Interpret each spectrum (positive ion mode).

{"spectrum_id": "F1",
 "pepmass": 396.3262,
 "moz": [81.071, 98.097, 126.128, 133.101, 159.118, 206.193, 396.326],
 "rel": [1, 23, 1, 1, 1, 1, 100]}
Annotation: Ion formula probably C27H42NO+. Confidence 0.78. Observed at 7.6 min.
Assigned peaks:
  98.097 C6H12N+
  126.128 C8H16N+
  396.326 C27H42NO+ precursor

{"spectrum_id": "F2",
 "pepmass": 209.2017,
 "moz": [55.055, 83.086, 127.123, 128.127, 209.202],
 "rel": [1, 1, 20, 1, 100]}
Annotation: Ion C13H25N2+, likely [M+H]+ of C13H24N2; structure open. Confidence 0.84. Observed at 5.9 min.
Assigned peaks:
  55.055 C4H7+
  127.123 C7H15N2+ (loss of C6H10)
  209.202 C13H25N2+ precursor

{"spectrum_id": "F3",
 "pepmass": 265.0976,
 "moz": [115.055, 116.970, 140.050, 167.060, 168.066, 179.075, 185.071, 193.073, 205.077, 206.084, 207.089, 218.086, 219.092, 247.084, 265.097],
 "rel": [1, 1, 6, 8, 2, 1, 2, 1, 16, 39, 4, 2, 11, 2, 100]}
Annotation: Likely Perlolyrine, OCc1ccc(-c2nccc3c2[nH]c2ccccc23)o1 (C16H12N2O2, [M+H]+). Confidence 0.77. Observed at 5.1 min.
Assigned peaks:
  140.050 C10H6N+
  185.071 C11H9N2O+ (loss of C5H4O)
  205.077 C14H9N2+ (loss of C2H4O2)
  206.084 C14H10N2+•
  219.092 C15H11N2+ (loss of CH2O2)
  265.097 C16H13N2O2+ precursor
Chance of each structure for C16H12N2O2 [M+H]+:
  Perlolyrine, OCc1ccc(-c2nccc3c2[nH]c2ccccc23)o1, p=77%
  [2-(9H-pyrido[3,4-b]indol-1-yl)furan-3-yl]methanol, OCc1ccoc1-c1nccc2c1[nH]c1ccccc12, p=3%
  other, p=20%

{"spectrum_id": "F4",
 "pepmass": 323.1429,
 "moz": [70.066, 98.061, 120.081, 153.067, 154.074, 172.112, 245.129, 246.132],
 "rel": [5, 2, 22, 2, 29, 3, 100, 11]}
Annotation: Formula candidates: C16H23N2O3S+ (score 0.89, explains 100%). If right, neutral C16H22N2O3S, [M+H]+. Assuming C16H23N2O3S+: fragment formulas: 245.129 C14H17N2O2+, 120.081 C8H10N+, 70.066 C4H8N+. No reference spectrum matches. Observed at 4.6 min.

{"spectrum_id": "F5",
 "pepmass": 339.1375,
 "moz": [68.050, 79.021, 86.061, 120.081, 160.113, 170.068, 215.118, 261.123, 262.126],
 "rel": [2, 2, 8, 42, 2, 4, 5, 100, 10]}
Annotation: Small ions: 120.081 C8H10N+, 86.061 C4H8NO+. Possible markers: 120.081 (phenylalanine immonium). No formula scored well. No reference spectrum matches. Observed at 3.8 min.

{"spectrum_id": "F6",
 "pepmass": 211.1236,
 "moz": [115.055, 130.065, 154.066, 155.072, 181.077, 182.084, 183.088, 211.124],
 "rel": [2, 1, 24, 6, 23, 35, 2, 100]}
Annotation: [M+H]+ of C14H14N2; best candidate, uncertain: 1-propyl-9H-pyrido[3,4-b]indole, CCCc1nccc2c1[nH]c1ccccc12. Confidence 0.67. Observed at 5.3 min.
Assigned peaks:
  115.055 C9H7+ (loss of C5H8N2)
  154.066 C11H8N+ (loss of C3H7N)
  181.077 C12H9N2+ (loss of C2H6)
  182.084 C12H10N2+•
  211.124 C14H15N2+ precursor
Chance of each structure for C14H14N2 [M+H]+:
  1-propyl-9H-pyrido[3,4-b]indole, CCCc1nccc2c1[nH]c1ccccc12, p=67%
  other, p=33%

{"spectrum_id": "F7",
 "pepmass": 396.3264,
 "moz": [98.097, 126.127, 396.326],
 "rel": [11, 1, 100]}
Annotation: Ion C27H42NO+, likely [M+H]+ of C27H41NO; structure open. Confidence 0.87. Observed at 7.6 min.
Assigned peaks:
  98.097 C6H12N+
  126.127 C8H16N+
  396.326 C27H42NO+ precursor
Chance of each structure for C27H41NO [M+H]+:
  CC1CCC2C(C)C3C(CC4C5CCC6CC=CC(=O)C6(C)C5CCC43C)N2C1, p=10%
  CC1CCC2C(C)C3=C(CC4C5CCC6CC(=O)CCC6(C)C5CCC34C)N2C1, p=9%
  CC1CCC(C(C)C2(C)CCC3C2=CCC2C3CC=C3C=C(O)CCC32C)NC1, p=7%
  other, p=74%

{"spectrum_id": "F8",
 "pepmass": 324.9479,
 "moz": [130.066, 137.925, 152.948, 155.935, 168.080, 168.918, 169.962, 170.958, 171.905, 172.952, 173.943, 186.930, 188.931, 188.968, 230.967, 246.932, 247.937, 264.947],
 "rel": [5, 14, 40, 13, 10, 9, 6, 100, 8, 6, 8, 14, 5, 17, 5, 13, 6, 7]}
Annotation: Likely inorganic or metal-containing ion. Confidence 0.80. Observed at 7.3 min.

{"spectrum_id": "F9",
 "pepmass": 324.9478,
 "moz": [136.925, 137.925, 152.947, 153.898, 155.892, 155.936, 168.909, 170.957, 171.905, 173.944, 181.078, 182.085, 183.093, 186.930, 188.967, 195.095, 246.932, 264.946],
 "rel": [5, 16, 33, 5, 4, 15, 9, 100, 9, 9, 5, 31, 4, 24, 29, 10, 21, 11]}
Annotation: Likely inorganic or metal-containing ion. Confidence 0.80. Observed at 6.8 min.

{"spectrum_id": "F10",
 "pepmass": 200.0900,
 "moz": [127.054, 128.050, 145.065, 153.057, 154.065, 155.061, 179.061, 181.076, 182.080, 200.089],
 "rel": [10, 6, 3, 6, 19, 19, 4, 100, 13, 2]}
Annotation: No formula scored well. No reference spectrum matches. Observed at 3.9 min.

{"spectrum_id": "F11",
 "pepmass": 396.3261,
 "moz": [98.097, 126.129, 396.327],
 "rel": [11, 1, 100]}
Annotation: Ion C27H42NO+, likely [M+H]+ of C27H41NO; structure open. Confidence 0.87. Observed at 7.6 min.
Assigned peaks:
  98.097 C6H12N+
  126.129 C8H16N+
  396.327 C27H42NO+ precursor
Chance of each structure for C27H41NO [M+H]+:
  CC1CCC2C(C)C3C(CC4C5CCC6CC=CC(=O)C6(C)C5CCC43C)N2C1, p=10%
  CC1CCC2C(C)C3=C(CC4C5CCC6CC(=O)CCC6(C)C5CCC34C)N2C1, p=9%
  CC1CCC(C(C)C2(C)CCC3C2=CCC2C3CC=C3C=C(O)CCC32C)NC1, p=7%
  other, p=74%

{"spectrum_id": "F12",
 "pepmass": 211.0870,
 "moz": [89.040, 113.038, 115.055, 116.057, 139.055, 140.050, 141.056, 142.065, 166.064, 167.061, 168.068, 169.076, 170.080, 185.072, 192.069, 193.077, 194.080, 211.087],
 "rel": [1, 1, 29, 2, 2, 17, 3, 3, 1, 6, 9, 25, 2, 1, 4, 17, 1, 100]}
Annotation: Tentatively 1-acetyl beta carboline, CC(=O)c1nccc2c1[nH]c1ccccc12 or a related isomer (C13H10N2O, [M+H]+). Confidence 0.58. Observed at 7.7 min.
Assigned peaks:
  115.055 C9H7+ (loss of C4H4N2O)
  139.055 C11H7+ (loss of C2H4N2O)
  140.050 C10H6N+ (loss of C3H5NO)
  142.065 C10H8N+ (loss of C3H3NO)
  167.061 C11H7N2+ (loss of C2H4O)
  168.068 C11H8N2+•
  169.076 C11H9N2+ (loss of C2H2O)
  185.072 C11H9N2O+ (loss of C2H2)
  192.069 C13H8N2+•
  193.077 C13H9N2+ (loss of H2O)
  211.087 C13H11N2O+ precursor
Chance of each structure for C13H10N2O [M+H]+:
  1-acetyl beta carboline, CC(=O)c1nccc2c1[nH]c1ccccc12, p=48%
  1-(1H-perimidin-2-yl)ethanone, CC(=O)C1=Nc2cccc3cccc(c23)N1, p=6%
  1-(9H-pyrido[3,4-b]indol-4-yl)ethanone, CC(=O)c1cncc2[nH]c3ccccc3c12, p=3%
  other, p=43%

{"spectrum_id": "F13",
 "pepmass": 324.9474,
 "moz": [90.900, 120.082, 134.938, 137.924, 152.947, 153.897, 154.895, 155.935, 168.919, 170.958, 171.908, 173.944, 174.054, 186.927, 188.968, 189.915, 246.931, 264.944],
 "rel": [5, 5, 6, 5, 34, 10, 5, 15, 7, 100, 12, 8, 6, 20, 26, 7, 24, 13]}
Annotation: Likely inorganic or metal-containing ion. Confidence 0.80. Observed at 6.1 min.

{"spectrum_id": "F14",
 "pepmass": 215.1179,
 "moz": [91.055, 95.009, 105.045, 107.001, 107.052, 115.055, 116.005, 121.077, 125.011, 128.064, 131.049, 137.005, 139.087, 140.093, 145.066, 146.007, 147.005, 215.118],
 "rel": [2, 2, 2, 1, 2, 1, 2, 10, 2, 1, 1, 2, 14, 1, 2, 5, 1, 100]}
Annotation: Ion formula probably C13H15N2O+. Confidence 0.87. Observed at 5.6 min.
Assigned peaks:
  91.055 C7H7+
  105.045 C6H5N2+
  115.055 C9H7+
  121.077 C7H9N2+ (loss of C6H6O)
  131.049 C9H7O+ (loss of C4H8N2)
  139.087 C7H11N2O+ (loss of C6H4)
  145.066 C10H9O+ (loss of C3H6N2)
  215.118 C13H15N2O+ precursor
Chance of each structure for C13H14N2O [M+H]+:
  4-[(5,6-dimethylpyrazin-2-yl)methyl]phenol, Cc1ncc(Cc2ccc(O)cc2)nc1C, p=17%
  other, p=83%

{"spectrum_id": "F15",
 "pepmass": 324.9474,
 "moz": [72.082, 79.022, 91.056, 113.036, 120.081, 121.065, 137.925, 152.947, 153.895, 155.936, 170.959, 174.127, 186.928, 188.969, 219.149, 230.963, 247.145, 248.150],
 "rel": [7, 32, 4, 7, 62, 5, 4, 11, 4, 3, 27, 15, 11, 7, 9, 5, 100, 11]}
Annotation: Likely inorganic or metal-containing ion. A better scan would help confirm this. Confidence 0.78. Observed at 5.5 min.

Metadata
MS platform: ESI-qQTOF Impact II
Extract: ethyl acetate crude extract
Run type: medium control
Medium: A1 medium
Method: positive mode LC-MS/MS
Title: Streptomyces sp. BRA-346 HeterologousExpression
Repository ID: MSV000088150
